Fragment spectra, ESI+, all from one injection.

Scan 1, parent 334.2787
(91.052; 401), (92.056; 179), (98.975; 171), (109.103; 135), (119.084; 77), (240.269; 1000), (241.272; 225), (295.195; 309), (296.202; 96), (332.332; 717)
Tentative composition C21H36NO2+. Much of the strong signal is not assigned to this ion. Eluted at 7.2 min.

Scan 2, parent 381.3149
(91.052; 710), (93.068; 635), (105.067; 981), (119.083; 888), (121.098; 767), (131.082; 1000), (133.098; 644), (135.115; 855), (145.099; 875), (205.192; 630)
Tentative composition C27H41O+. Another ion of the same compound would help confirm this. Much of the strong signal is not assigned to this ion. Eluted at 8.6 min.

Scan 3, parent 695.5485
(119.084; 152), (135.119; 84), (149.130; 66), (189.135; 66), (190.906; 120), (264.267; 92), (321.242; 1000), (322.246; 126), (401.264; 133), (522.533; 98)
Tentatively the lipid PE-Cer 35:0;O3 (C37H77N2O7P, [M+H]+). The selected precursor is its M+2 isotope peak. Eluted at 13.4 min.

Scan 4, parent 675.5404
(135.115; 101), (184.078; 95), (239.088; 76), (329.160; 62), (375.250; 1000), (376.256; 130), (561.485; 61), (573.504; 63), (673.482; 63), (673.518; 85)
Tentative composition C37H76N2O6P+. Eluted at 13.6 min.

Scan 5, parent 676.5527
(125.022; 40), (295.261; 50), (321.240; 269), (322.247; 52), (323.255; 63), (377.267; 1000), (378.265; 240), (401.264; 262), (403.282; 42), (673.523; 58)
Tentative composition C41H74NO6+. Eluted at 14.4 min.

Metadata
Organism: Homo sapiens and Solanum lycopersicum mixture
MS platform: maXis
Preparation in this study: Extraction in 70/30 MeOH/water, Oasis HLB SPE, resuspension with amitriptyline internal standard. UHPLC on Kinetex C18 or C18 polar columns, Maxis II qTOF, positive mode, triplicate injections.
Serum percent: 25
Material: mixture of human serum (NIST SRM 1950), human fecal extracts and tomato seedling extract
Extract: 70/30 methanol/water, SPE Oasis HLB
Data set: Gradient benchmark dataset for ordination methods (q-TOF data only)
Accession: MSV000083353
